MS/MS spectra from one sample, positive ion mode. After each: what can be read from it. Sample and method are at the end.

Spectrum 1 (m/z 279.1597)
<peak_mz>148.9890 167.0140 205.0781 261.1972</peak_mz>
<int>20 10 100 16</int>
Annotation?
Composition C16H23O4+; not identified further. This scan alone may not settle the call. Much of the strong signal is not assigned to this ion. tR 728 s.

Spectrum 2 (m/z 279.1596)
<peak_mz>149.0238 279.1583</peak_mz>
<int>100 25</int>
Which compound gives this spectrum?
[M+H]+ of C16H22O4; a weak lead is Dibutyl phthalate, CCCCOC(=O)c1ccccc1C(=O)OCCCC or something close to it. Likely class: Benzene and substituted derivatives. tR 737 s.
Candidates for C16H22O4 [M+H]+, with the chance of each: Dibutyl phthalate, CCCCOC(=O)c1ccccc1C(=O)OCCCC 51%; Diisobutyl phthalate, CC(C)COC(=O)c1ccccc1C(=O)OCC(C)C 7%; MEHP, CCCCC(CC)COC(=O)c1ccccc1C(=O)O 5%; not listed 37%

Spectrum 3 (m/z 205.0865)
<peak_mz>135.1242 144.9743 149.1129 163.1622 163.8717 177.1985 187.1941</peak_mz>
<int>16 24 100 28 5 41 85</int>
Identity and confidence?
Tentative composition C12H13O3+. This scan alone may not settle the call. Much of the strong signal is not assigned to this ion. tR 697 s.

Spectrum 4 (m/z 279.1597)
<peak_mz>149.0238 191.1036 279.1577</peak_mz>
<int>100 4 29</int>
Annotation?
[M+H]+ of C16H22O4; a weak lead is Dibutyl phthalate, CCCCOC(=O)c1ccccc1C(=O)OCCCC or something close to it. Likely class: Benzene and substituted derivatives. tR 727 s.
Candidates for C16H22O4 [M+H]+, with the chance of each: Dibutyl phthalate, CCCCOC(=O)c1ccccc1C(=O)OCCCC 50%; Diisobutyl phthalate, CC(C)COC(=O)c1ccccc1C(=O)OCC(C)C 7%; MEHP, CCCCC(CC)COC(=O)c1ccccc1C(=O)O 5%; not listed 38%

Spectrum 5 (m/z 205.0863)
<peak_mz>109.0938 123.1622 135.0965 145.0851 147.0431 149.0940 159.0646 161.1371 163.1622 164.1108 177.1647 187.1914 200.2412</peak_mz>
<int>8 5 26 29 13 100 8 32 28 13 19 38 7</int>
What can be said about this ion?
Tentative composition C12H13O3+. This scan alone may not settle the call. Much of the strong signal is not assigned to this ion. tR 754 s.

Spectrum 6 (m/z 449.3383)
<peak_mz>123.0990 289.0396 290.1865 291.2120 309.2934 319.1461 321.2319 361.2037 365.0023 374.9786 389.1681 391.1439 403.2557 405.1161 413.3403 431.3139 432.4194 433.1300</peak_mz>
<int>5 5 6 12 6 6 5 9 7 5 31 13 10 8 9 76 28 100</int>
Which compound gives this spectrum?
Tentative composition C26H45N2O4+. This scan alone may not settle the call. Much of the strong signal is not assigned to this ion. tR 706 s.

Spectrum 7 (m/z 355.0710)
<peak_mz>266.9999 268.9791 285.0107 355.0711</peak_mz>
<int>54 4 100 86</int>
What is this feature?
Likely siloxane background ion. tR 719 s.

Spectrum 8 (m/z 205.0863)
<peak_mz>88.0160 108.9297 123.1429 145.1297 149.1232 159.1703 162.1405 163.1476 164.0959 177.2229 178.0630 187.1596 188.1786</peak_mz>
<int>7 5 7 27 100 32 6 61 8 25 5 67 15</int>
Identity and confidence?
Tentative composition C12H13O3+. This scan alone may not settle the call. Much of the strong signal is not assigned to this ion. tR 742 s.

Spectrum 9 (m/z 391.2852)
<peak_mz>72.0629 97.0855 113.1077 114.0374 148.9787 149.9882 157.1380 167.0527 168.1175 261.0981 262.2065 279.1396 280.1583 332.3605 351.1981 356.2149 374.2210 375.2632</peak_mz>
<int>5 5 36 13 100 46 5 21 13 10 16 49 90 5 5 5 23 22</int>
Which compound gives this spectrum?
Tentative composition C24H39O4+. This scan alone may not settle the call. Much of the strong signal is not assigned to this ion. tR 744 s.

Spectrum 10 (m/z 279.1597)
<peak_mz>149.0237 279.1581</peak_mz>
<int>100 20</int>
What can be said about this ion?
[M+H]+ of C16H22O4; a weak lead is Dibutyl phthalate, CCCCOC(=O)c1ccccc1C(=O)OCCCC or something close to it. Likely class: Benzene and substituted derivatives. tR 761 s.
Candidates for C16H22O4 [M+H]+, with the chance of each: Dibutyl phthalate, CCCCOC(=O)c1ccccc1C(=O)OCCCC 51%; Diisobutyl phthalate, CC(C)COC(=O)c1ccccc1C(=O)OCC(C)C 7%; MEHP, CCCCC(CC)COC(=O)c1ccccc1C(=O)O 5%; not listed 37%

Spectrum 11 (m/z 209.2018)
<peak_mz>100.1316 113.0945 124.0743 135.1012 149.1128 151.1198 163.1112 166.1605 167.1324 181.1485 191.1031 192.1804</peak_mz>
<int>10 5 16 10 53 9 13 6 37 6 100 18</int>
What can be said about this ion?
Low-mass fragments fit 166.1605 C11H20N+. No formula scored well. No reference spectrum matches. tR 764 s.

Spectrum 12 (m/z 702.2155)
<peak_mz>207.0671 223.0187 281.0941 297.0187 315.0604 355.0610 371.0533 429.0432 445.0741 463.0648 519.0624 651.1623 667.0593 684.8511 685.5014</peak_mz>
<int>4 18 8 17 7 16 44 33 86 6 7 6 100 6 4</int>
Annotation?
Likely siloxane background ion. This scan alone may not settle the call. tR 704 s.

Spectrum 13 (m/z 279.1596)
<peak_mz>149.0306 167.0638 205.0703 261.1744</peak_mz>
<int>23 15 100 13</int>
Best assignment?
Composition C16H23O4+; not identified further. This scan alone may not settle the call. Much of the strong signal is not assigned to this ion. tR 716 s.

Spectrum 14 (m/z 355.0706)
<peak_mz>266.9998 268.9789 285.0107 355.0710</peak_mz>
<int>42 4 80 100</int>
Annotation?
Likely siloxane background ion. tR 708 s.

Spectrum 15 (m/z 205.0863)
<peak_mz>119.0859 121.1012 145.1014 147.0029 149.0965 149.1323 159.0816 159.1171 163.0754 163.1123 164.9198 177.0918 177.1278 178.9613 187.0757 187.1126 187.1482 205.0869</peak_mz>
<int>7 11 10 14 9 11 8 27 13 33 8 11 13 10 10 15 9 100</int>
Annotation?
Precursor loses H2O to 187.0757, CO to 177.0918, C2H2O to 163.0754, CH2O2 to 159.0816. Tentative composition C12H13O3+. This scan alone may not settle the call. tR 753 s.

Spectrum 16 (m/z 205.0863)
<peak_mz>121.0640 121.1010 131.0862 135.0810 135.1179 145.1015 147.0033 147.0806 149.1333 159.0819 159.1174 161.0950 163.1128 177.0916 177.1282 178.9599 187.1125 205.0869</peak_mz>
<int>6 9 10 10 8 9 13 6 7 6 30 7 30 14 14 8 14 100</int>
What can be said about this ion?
Precursor loses CO to 177.0916, CH2O2 to 159.0819, C2H2O3 to 131.0862. Tentative composition C12H13O3+. This scan alone may not settle the call. tR 741 s.

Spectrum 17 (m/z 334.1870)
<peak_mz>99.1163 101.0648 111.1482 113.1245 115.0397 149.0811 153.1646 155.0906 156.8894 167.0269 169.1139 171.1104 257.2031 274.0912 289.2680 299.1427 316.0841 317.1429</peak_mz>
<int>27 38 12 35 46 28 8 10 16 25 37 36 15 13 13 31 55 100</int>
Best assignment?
Low-mass fragments fit 153.1646 C11H21+, 99.1163 C7H15+. No formula scored well. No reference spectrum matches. tR 757 s.

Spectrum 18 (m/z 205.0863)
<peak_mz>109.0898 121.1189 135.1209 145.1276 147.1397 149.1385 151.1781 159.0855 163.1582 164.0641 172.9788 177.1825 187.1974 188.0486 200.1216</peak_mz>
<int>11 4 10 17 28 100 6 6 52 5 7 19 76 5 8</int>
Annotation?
Tentative composition C12H13O3+. This scan alone may not settle the call. Much of the strong signal is not assigned to this ion. tR 765 s.

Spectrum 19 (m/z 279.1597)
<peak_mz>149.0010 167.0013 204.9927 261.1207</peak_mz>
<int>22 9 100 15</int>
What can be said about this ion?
Composition C16H23O4+; not identified further. This scan alone may not settle the call. Much of the strong signal is not assigned to this ion. tR 762 s.

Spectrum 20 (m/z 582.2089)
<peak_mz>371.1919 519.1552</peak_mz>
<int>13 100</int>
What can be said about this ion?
Likely siloxane background ion. This scan alone may not settle the call. tR 721 s.

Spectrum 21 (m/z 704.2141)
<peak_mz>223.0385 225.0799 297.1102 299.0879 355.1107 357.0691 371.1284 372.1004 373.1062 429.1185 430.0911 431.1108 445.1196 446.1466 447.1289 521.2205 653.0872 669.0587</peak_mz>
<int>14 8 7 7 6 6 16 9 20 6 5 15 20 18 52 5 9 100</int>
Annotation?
Likely siloxane background ion. This scan alone may not settle the call. tR 704 s.

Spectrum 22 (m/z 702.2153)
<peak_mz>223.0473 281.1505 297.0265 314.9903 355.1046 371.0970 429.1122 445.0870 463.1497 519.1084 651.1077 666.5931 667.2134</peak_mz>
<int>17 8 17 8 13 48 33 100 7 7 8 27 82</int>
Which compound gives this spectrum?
Likely siloxane background ion. This scan alone may not settle the call. tR 713 s.

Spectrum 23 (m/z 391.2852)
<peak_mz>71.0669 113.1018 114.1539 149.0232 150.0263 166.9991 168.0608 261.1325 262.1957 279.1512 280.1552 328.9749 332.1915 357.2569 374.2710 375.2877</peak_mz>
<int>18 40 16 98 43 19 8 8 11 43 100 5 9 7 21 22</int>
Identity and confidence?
Tentative composition C24H39O4+. Much of the strong signal is not assigned to this ion. tR 768 s.

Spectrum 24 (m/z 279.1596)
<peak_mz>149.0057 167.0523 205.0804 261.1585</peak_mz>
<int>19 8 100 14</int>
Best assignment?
Composition C16H23O4+; not identified further. This scan alone may not settle the call. Much of the strong signal is not assigned to this ion. tR 750 s.

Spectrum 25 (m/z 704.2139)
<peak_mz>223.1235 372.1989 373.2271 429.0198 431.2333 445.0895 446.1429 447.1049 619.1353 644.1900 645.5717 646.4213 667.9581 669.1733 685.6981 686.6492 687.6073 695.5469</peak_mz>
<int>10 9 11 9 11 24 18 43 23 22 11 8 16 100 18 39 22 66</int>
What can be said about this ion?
Precursor loses H2O + NH3 to 669.1733, C2H4O2 to 644.1900. No formula scored well. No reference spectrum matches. tR 724 s.

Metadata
Acquired on: LTQ Velos ETD
Method: lipidomics LC-MS/MS positive mode
Run type: blank
Data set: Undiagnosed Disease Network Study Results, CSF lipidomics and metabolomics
